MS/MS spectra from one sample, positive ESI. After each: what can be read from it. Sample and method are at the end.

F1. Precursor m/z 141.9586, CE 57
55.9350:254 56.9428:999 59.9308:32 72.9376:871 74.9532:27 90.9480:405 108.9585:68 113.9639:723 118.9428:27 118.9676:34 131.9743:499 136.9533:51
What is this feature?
Reads as inorganic or metal-containing ion. It comes off at 0.9 min.

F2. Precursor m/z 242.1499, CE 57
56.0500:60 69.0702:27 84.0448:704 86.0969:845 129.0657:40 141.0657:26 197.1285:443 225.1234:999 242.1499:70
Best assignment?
[M+H]+ of C11H19N3O3; a weak lead is CC(C)CC1NC(=O)C(CCC(N)=O)NC1=O or something close to it. Class: Carboxylic acids and derivatives. It comes off at 0.9 min.
Peaks:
  56.0500 = C3H6N+ (C8H14N2O3 lost)
  84.0448 = C4H6NO+ (C7H14N2O2 lost)
  86.0969 = C5H12N+ (C6H8N2O3 lost)
  129.0657 = C5H9N2O2+ (C6H11NO lost)
  197.1285 = C10H17N2O2+ (CH3NO lost)
  225.1234 = C11H17N2O3+ (NH3 lost)
  242.1499 = C11H20N3O3+ (precursor)
Structure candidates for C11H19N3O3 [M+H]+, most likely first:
  CC(C)CC1NC(=O)C(CCC(N)=O)NC1=O 64%
  3-(5-butan-2-yl-3,6-dioxopiperazin-2-yl)propanamide, CCC(C)C1NC(=O)C(CCC(N)=O)NC1=O (in silico) 3%
  none of these 33%

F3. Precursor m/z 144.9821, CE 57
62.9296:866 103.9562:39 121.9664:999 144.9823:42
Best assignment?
Reads as inorganic or metal-containing ion. It comes off at 1.0 min.

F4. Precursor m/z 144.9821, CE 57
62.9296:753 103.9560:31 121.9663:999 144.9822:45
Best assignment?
Reads as inorganic or metal-containing ion. It comes off at 0.9 min.

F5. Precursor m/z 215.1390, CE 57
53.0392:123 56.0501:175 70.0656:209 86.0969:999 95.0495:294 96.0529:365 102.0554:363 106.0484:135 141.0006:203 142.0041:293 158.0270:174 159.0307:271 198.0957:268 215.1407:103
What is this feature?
C10H19N2O3+; most likely C10H18N2O3 as [M+H]+. No structure assigned. It comes off at 1.0 min.
Peaks:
  53.0392 = C4H5+ (C6H14N2O3 lost)
  56.0501 = C3H6N+ (C7H13NO3 lost)
  70.0656 = C4H8N+ (C6H11NO3 lost)
  86.0969 = C5H12N+ (C5H7NO3 lost)
  95.0495 = C6H7O+ (C4H12N2O2 lost)
  102.0554 = C4H8NO2+ (C6H11NO lost)
  215.1407 = C10H19N2O3+ (precursor)

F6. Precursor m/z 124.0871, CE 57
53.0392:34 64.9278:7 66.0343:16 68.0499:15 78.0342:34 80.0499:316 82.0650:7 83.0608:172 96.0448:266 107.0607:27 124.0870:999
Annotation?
The ion is C6H10N3+. This scan alone may not settle the call. It comes off at 1.0 min.
Peaks:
  53.0392 = C4H5+ (C2H5N3 lost)
  66.0343 = C4H4N+ (C2H6N2 lost)
  68.0499 = C4H6N+ (C2H4N2 lost)
  78.0342 = C5H4N+ (CH6N2 lost)
  80.0499 = C5H6N+ (CH4N2 lost)
  83.0608 = C4H7N2+ (C2H3N lost)
  107.0607 = C6H7N2+ (NH3 lost)
  124.0870 = C6H10N3+ (precursor)

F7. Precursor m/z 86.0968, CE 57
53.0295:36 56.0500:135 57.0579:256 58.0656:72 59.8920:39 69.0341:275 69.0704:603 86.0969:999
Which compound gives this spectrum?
C5H12N+; most likely C5H11N as [M+H]+. No structure assigned. It comes off at 1.0 min.
Peaks:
  56.0500 = C3H6N+ (C2H6 lost)
  58.0656 = C3H8N+ (C2H4 lost)
  69.0704 = C5H9+ (NH3 lost)
  86.0969 = C5H12N+ (precursor)
Structure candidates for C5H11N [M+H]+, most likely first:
  pentan-2-imine, CCCC(C)=N 15%
  Piperidine, C1CCNCC1 10%
  none of these 75%

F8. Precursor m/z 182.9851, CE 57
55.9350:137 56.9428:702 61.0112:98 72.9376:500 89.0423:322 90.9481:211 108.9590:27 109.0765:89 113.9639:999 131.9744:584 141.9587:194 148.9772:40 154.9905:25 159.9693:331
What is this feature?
Reads as inorganic or metal-containing ion. It comes off at 0.9 min.

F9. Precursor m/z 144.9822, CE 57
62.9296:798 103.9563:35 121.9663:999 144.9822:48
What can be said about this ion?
Reads as inorganic or metal-containing ion. It comes off at 0.8 min.

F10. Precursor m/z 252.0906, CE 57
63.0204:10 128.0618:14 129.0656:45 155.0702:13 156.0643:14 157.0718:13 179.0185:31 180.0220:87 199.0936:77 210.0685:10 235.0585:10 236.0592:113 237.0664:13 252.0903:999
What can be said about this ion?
Tentative composition C10H12N5O3+. What was isolated is the M+2 isotope of that ion. It comes off at 1.0 min.

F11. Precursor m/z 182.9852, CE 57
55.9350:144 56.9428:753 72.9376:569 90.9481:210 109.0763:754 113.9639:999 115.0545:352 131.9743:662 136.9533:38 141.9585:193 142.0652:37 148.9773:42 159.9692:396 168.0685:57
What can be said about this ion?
Reads as inorganic or metal-containing ion. It comes off at 1.0 min.

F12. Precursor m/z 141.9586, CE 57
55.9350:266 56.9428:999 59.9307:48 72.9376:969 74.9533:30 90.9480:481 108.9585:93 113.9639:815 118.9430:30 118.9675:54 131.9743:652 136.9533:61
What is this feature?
Reads as inorganic or metal-containing ion. It comes off at 1.0 min.

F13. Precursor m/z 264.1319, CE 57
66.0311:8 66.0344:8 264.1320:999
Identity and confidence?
[M+Na]+ of C11H19N3O3; a weak lead is CC(C)CC1NC(=O)C(CCC(N)=O)NC1=O or something close to it. Class: Carboxylic acids and derivatives. This ion alone may not settle the call. It comes off at 1.0 min.
Peaks:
  66.0311 = C2H5NNa+ (C9H14N2O3 lost)
  66.0344 = C4H4N+ (C7H15N2NaO3 lost)
  264.1320 = C11H19N3NaO3+ (precursor)

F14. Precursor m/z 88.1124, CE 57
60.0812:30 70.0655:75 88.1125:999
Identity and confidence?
C5H14N+; most likely C5H13N as [M+H]+. No structure assigned. It comes off at 0.9 min.

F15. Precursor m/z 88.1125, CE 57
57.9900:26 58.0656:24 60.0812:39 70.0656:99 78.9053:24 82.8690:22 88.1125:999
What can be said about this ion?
C5H14N+; most likely C5H13N as [M+H]+. No structure assigned. It comes off at 1.0 min.

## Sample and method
MS platform: Thermo Q Exactive HF hybrid Orbitrap
Preparation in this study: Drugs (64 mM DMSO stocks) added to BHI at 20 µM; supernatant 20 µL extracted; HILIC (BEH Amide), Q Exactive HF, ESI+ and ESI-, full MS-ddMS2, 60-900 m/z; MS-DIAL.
Dose: 20 µM
Material: bacterial growth medium
Medium: Brain Heart Infusion
Run type: medium control
Run details: factor: Pyrimethamine
Study: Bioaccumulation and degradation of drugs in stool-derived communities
